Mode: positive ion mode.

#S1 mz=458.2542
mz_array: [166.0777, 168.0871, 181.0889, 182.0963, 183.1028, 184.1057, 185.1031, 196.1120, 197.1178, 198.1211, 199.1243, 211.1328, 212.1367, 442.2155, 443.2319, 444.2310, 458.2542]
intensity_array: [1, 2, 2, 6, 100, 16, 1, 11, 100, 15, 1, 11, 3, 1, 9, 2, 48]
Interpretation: Best ion formula, uncertain: C26H36NO6+. A better scan would help confirm this. Retention time: 5.8 min.
Fragment ions: 182.0963: C13H12N+; 196.1120: C14H14N+; 197.1178: C11H17O3+; 211.1328: C12H19O3+; 458.2542: C26H36NO6+ (precursor)

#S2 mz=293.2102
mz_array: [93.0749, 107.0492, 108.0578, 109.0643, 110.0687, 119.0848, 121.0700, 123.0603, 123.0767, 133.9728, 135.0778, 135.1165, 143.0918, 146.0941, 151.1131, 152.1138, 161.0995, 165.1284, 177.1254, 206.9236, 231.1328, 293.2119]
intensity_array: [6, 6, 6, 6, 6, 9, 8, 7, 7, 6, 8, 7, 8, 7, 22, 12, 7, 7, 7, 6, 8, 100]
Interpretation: The ion is C18H29O3+. A better scan would help confirm this. Retention time: 6.2 min.

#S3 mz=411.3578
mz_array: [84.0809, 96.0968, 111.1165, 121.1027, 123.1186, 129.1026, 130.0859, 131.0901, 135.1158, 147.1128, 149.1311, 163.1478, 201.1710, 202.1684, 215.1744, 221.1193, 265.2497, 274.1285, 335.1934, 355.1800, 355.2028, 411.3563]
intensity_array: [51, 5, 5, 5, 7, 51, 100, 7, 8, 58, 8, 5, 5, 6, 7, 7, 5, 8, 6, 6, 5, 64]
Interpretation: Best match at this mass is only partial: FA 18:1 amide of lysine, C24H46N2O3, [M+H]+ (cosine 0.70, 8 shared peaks). Formula candidates: C24H47N2O3+ (54% of fragment height). If right, neutral C24H46N2O3, [M+H]+. Assuming C24H47N2O3+: fragments: 163.1478 C12H19+, 147.1128 C6H15N2O2+, 130.0859 C6H12NO2+, 129.1026 C6H13N2O+, 111.1165 C8H15+, 84.0809 C5H10N+. Retention time: 6.3 min.

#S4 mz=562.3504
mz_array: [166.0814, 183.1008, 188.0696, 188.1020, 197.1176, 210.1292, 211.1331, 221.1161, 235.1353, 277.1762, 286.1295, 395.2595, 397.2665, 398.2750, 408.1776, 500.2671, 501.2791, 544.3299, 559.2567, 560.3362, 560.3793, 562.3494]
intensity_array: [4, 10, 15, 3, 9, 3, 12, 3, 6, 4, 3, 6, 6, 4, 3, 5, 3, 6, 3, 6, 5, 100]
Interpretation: The ion is C33H49NNaO5+. A better scan would help confirm this. Retention time: 6.3 min.

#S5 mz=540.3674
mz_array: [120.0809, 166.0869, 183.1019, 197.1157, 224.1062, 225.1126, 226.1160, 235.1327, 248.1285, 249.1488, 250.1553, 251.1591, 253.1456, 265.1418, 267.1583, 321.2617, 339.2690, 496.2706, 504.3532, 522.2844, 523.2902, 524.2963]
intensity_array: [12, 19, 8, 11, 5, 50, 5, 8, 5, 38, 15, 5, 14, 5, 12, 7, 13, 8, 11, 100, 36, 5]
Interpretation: The ion is C33H50NO5+. A better scan would help confirm this. Retention time: 6.3 min.

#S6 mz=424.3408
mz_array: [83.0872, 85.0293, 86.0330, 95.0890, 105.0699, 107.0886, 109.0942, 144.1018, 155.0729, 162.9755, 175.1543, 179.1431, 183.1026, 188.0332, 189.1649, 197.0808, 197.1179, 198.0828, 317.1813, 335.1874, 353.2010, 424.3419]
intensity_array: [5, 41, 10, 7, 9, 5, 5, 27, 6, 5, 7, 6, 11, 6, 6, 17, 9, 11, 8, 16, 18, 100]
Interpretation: Best ion formula, uncertain: C25H46NO4+. Retention time: 6.5 min.
Fragment ions: 85.0293: C4H5O2+; 105.0699: C8H9+; 144.1018: C7H14NO2+; 155.0729: C11H9N+•; 179.1431: C12H19O+; 189.1649: C14H21+; 197.0808: C10H13O4+; 197.1179: C11H17O3+; 424.3419: C25H46NO4+ (precursor)

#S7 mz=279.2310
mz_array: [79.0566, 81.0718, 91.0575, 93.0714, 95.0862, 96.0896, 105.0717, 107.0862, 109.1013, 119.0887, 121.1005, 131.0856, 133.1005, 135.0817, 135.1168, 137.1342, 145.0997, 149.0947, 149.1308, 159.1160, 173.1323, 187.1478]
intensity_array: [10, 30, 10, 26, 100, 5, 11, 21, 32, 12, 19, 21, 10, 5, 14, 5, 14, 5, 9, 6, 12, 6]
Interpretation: The ion is C18H31O2+. A better scan would help confirm this. Retention time: 6.5 min.
Fragment ions: 95.0862: C7H11+; 107.0862: C8H11+; 109.1013: C8H13+; 121.1005: C9H13+; 131.0856: C10H11+; 133.1005: C10H13+; 135.1168: C10H15+

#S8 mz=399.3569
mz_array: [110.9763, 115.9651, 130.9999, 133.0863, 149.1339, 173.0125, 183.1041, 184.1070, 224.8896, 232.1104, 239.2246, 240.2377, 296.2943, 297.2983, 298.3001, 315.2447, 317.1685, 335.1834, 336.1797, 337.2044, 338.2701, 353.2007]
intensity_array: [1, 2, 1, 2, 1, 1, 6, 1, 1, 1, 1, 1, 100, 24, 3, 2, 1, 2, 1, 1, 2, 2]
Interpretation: Likely pendecamaine, CCCCCCCCCCCCCCCC(=O)NCCC[N+](C)(C)CC(=O)[O-] or a close isomer (C23H46N2O3, [M+H]+). A better scan would help confirm this. Retention time: 6.5 min.
Chance of each structure for C23H46N2O3 [M+H]+: pendecamaine, CCCCCCCCCCCCCCCC(=O)NCCC[N+](C)(C)CC(=O)[O-], p=0.76; other, p=0.24
Fragment ions: 296.2943: C19H38NO+

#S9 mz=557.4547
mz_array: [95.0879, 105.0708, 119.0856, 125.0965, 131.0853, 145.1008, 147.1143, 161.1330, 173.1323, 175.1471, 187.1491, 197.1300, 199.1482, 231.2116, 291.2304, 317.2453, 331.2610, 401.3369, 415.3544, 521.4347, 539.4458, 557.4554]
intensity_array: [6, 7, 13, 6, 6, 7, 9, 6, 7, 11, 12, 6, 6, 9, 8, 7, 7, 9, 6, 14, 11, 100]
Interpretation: Best ion formula, uncertain: C36H61O4+. Retention time: 6.5 min.
Chance of each structure for C36H60O4 [M+H]+: CCC=CCC=CCC=CCC=CCC=CCCCC(=O)OC(CCCCCCCCCCCCCC)C(=O)O, p=0.14; CCC=CCC=CCC=CCC=CCC=CCCCCCC(=O)OC(CCCCCCCCCCCC)C(=O)O, p=0.07; CCC=CCC=CCC=CCC=CCC=CCCCCCC(=O)OC(CCCCCCCCCCC)CC(=O)O, p=0.04; other, p=0.75
Fragment ions: 105.0708: C8H9+; 119.0856: C9H11+; 125.0965: C8H13O+; 131.0853: C10H11+; 145.1008: C11H13+; 161.1330: C12H17+; 173.1323: C13H17+; 187.1491: C14H19+; 199.1482: C15H19+; 231.2116: C17H27+; 521.4347: C36H57O2+; 539.4458: C36H59O3+; 557.4554: C36H61O4+ (precursor)

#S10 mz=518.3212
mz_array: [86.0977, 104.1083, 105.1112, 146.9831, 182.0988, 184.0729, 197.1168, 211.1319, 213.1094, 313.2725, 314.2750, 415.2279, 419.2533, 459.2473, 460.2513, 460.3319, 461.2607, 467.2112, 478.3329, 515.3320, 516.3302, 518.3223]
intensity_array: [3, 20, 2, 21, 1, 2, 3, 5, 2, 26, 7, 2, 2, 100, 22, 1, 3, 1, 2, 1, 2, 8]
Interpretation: Probably LPC 16:0, C24H50NO7P, as [M+Na]+. A better scan would help confirm this. Retention time: 6.5 min.
Fragment ions: 459.2473: C21H41NaO7P+; 518.3223: C24H50NNaO7P+ (precursor)

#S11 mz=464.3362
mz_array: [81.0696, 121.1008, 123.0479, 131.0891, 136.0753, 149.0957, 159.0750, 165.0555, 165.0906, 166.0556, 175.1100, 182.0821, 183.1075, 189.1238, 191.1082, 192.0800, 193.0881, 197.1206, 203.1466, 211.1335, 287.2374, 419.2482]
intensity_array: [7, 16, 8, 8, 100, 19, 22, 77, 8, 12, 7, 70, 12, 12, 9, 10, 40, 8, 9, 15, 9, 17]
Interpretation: C27H46NO5+; most likely C27H45NO5 as [M+H]+. No structure assigned. Retention time: 6.6 min.
Chance of each structure for C27H45NO5 [M+H]+: CCCCCCCC(O)CCCCCCCCCC(=O)NC(Cc1ccc(O)cc1)C(=O)O (in silico), p=0.09; O=C(CCCCCCCCCCCCCCCCCO)NC(Cc1ccc(O)cc1)C(=O)O (in silico), p=0.06; CCCCCCCCCCCCCCCC(O)CC(=O)NC(Cc1ccc(O)cc1)C(=O)O (in silico), p=0.03; other, p=0.82
Fragment ions: 81.0696: C6H9+; 121.1008: C9H13+; 136.0753: C8H10NO+; 149.0957: C10H13O+; 165.0555: C9H9O3+; 165.0906: C10H13O2+; 182.0821: C9H12NO3+; 193.0881: C14H11N+•; 211.1335: C12H19O3+; 287.2374: C20H31O+

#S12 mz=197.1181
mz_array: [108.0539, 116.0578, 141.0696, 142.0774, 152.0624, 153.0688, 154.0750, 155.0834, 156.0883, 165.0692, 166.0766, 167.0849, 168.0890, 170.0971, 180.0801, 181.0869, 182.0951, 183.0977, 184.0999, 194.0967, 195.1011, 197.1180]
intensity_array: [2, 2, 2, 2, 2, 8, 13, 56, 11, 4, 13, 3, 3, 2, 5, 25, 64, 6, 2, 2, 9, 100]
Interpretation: Best ion formula, uncertain: C11H17O3+. May be an in-source fragment. Retention time: 6.6 min.

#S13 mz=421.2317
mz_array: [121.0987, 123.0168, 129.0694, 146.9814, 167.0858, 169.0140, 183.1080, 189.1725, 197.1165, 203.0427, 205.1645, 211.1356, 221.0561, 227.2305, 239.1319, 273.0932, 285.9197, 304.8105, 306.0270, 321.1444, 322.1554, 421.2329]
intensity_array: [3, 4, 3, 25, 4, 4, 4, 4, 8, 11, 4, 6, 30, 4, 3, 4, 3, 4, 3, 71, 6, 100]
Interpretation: Tentatively Tri(butoxyethyl)phosphate, CCCCOCCOP(=O)(OCCOCCCC)OCCOCCCC (C18H39O7P, [M+Na]+). Retention time: 6.7 min.
Chance of each structure for C18H39O7P [M+Na]+: Tri(butoxyethyl)phosphate, CCCCOCCOP(=O)(OCCOCCCC)OCCOCCCC, p=0.64; other, p=0.36
Fragment ions: 129.0694: C10H9+; 146.9814: C2H5NaO4P+; 167.0858: C13H11+; 221.0561: C6H15NaO5P+; 321.1444: C12H27NaO6P+; 421.2329: C18H39NaO7P+ (precursor)

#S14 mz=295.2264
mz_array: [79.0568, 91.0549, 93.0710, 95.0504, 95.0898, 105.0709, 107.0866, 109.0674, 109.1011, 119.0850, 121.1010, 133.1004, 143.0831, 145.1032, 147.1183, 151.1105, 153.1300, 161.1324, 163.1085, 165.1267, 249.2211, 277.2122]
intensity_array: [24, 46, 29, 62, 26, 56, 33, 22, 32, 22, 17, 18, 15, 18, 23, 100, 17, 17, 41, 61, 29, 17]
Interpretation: The ion is C18H31O3+. A better scan would help confirm this. Retention time: 6.7 min.

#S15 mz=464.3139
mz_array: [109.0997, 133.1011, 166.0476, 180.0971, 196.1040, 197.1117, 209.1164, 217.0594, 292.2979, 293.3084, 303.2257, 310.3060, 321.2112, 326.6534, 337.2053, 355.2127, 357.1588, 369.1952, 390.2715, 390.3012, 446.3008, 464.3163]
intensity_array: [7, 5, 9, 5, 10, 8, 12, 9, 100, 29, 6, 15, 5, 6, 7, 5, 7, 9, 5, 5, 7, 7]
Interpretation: The ion is C23H47NO6P+. Retention time: 6.8 min.

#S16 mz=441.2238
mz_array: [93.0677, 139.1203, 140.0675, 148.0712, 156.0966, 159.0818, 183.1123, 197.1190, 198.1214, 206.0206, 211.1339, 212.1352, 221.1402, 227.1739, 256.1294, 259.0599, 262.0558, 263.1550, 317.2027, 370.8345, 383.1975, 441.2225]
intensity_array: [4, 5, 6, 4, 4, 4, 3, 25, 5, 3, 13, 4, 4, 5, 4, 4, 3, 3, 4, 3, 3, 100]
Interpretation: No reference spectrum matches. No confident formula. Retention time: 6.8 min.

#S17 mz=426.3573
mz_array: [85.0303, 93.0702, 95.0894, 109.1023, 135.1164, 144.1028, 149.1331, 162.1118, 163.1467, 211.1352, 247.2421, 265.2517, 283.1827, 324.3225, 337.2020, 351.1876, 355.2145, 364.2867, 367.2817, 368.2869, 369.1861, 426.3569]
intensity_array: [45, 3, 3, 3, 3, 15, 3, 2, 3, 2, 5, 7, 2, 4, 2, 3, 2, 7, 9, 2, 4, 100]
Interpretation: The ion is C25H48NO4+. Retention time: 6.8 min.

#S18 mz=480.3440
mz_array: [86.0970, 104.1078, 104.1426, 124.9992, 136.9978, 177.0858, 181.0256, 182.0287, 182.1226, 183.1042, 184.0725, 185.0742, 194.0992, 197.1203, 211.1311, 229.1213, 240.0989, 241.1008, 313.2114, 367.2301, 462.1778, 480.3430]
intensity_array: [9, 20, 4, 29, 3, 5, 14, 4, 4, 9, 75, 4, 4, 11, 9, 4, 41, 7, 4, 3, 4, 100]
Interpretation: The ion is C24H51NO6P+. Class: Glycerophospholipids. Retention time: 6.9 min.
Fragment ions: 86.0970: C5H12N+; 104.1078: C5H14NO+; 124.9992: C2H6O4P+; 181.0256: C5H10O5P+; 197.1203: C14H15N+•; 229.1213: C8H22O5P+; 240.0989: C8H19NO5P+; 480.3430: C24H51NO6P+ (precursor)

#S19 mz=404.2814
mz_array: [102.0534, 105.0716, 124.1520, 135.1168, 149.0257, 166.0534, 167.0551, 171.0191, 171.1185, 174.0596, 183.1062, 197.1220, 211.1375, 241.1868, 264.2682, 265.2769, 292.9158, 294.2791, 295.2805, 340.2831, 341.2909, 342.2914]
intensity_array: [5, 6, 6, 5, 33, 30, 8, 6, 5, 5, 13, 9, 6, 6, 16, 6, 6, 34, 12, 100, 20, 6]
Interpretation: The ion is C21H42NO4S+. Retention time: 6.9 min.

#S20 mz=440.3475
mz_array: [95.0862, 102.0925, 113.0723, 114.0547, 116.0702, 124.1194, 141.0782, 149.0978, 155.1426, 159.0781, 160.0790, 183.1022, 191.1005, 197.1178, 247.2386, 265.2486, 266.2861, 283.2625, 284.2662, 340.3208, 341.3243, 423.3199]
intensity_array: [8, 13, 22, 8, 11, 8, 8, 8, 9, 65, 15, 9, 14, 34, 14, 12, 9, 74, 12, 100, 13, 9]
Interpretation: Best ion formula, uncertain: C24H46N3O4+. Retention time: 7.0 min.
Fragment ions: 95.0862: C7H11+; 102.0925: C5H12NO+; 114.0547: C5H8NO2+; 116.0702: C5H10NO2+; 155.1426: C10H19O+; 197.1178: C11H17O3+; 247.2386: C13H31N2O2+; 340.3208: C21H42NO2+

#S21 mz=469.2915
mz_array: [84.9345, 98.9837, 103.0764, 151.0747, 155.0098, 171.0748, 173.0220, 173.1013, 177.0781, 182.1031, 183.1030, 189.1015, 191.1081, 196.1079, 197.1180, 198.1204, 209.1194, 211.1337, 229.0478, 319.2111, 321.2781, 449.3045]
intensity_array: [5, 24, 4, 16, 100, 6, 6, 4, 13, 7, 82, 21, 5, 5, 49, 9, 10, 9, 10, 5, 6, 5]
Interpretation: C22H46O8P+; most likely C22H45O8P as [M+H]+. No structure assigned. A better scan would help confirm this. Retention time: 7.0 min.
Fragment ions: 98.9837: H4O4P+; 103.0764: C5H11O2+; 151.0747: C9H11O2+; 155.0098: C3H8O5P+; 173.0220: C3H10O6P+; 197.1180: C11H17O3+; 211.1337: C12H19O3+; 229.0478: C6H14O7P+; 321.2781: C21H37O2+

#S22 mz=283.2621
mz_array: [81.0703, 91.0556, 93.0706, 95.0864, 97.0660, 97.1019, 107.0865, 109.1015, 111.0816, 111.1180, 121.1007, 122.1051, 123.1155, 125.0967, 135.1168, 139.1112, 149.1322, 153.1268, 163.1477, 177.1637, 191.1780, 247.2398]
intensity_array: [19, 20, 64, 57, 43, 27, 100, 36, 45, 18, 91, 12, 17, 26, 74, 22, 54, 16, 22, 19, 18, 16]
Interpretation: C18H35O2+; most likely C18H34O2 as [M+H]+. No structure assigned. Retention time: 7.1 min.
Fragment ions: 81.0703: C6H9+; 93.0706: C7H9+; 95.0864: C7H11+; 97.1019: C7H13+; 107.0865: C8H11+; 109.1015: C8H13+; 111.1180: C8H15+; 121.1007: C9H13+; 125.0967: C8H13O+; 135.1168: C10H15+; 139.1112: C9H15O+; 149.1322: C11H17+; 153.1268: C10H17O+

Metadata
Species: Mus musculus
Acquired on: impact
Sample metadata: method: C18 RP-UHPLC, Bruker Maxis Impact, positive ESI; extract: methanol-water (1:1); material: caecum tissue; health: healthy
Dataset: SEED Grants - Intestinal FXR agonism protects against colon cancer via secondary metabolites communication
Tags: SEED Grants, Mouse, GNPS, Metabolomics
